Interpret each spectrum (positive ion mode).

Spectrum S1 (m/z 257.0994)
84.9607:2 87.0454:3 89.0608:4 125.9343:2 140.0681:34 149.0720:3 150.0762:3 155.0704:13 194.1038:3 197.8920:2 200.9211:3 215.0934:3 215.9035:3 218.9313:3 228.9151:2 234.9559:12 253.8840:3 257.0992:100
Ion formula C10H18NaO6+; adduct and structure open. Another ion of the same compound would help confirm this. RT = 1.4 min

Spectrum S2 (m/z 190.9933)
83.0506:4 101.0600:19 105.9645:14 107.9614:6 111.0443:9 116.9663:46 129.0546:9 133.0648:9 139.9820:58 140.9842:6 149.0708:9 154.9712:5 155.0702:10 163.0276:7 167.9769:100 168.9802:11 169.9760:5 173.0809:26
Reads as inorganic or metal-containing ion. (p = 0.80). RT = 1.4 min

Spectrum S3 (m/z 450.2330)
83.0503:5[C5H7O+] 111.0443:10[C6H7O2+] 127.0764:3 129.0564:5[C6H9O3+] 155.0701:100 156.0736:11 173.0808:22 217.1071:16[C10H17O5+] 345.1590:3 389.1803:11[C18H29O9+ loss of C2H7NO] 433.2064:84[C20H33O10+ loss of NH3] 434.2096:26
[M+NH4]+ of C20H32O10, probably 1,4,7,14,17,20-hexaoxacyclohexacosane-8,13,21,26-tetrone, O=C1CCCCC(=O)OCCOCCOC(=O)CCCCC(=O)OCCOCCO1. (p = 0.74). RT = 1.4 min.
Possible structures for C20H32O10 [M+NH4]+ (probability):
- 1,4,7,14,17,20-hexaoxacyclohexacosane-8,13,21,26-tetrone, O=C1CCCCC(=O)OCCOCCOC(=O)CCCCC(=O)OCCOCCO1: 74%
- other: 26%

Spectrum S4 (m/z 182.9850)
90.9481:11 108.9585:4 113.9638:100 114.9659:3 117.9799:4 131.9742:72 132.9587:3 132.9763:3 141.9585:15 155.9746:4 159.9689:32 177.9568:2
Reads as inorganic or metal-containing ion. (p = 0.80). RT = 1.4 min

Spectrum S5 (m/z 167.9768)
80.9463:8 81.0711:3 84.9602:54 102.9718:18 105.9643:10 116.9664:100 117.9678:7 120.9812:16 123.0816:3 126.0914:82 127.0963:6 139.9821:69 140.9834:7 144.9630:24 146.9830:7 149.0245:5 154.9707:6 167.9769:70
Reads as inorganic or metal-containing ion. (p = 0.80). RT = 1.4 min

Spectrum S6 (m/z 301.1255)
83.0990:2 89.0601:31 90.0645:3 121.9537:2 133.0860:20 134.0905:3 136.0628:2 149.0719:3[C8H9N2O+] 151.0877:5[C8H11N2O+] 177.1137:3 183.1230:2 214.0608:4 231.0876:3 278.9018:3 283.1747:16 301.1252:100[C13H18N4NaO3+ precursor]
Ion C13H18N4NaO3+, likely [M+Na]+ of C13H18N4O3; structure open. Another ion of the same compound would help confirm this. (p = 0.75). RT = 1.4 min

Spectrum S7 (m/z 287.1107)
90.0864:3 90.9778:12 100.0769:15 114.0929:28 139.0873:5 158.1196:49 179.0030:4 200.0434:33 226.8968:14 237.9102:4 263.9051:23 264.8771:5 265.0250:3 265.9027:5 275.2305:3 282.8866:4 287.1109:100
Reads as inorganic or metal-containing ion. A better scan would help confirm this. (p = 0.72). RT = 1.4 min

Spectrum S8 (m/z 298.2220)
87.0449:5[C4H7O2+] 88.0404:5 89.0602:100[C4H9O2+] 103.0403:4[C4H7O3+] 103.0758:36[C5H11O2+] 107.0719:7[C4H11O3+] 117.0556:5[C5H9O3+] 123.0931:13 133.0860:64 136.0629:6 147.1030:12[C7H15O3+] 149.0709:28 151.0877:8 177.1143:15 193.0970:24 239.1522:14[C10H23O6+ loss of C3H9N] 253.1644:50[C11H25O6+ loss of C2H7N] 283.1750:43
Ion C13H32NO6+, likely [M+NH4]+ of C13H28O6; structure open. (p = 0.77). RT = 1.4 min

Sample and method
Sample origin: Homo sapiens
Mass spectrometer: Q Exactive
Preparation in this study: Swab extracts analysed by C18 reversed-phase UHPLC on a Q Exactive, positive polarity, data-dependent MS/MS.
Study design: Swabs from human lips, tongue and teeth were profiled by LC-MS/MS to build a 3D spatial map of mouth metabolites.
Material: mouth swab
Method: C18 RP-UHPLC, Q Exactive, positive mode
Data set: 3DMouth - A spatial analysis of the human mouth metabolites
Keywords: Human, Swab, Mouth, Teeth
MassIVE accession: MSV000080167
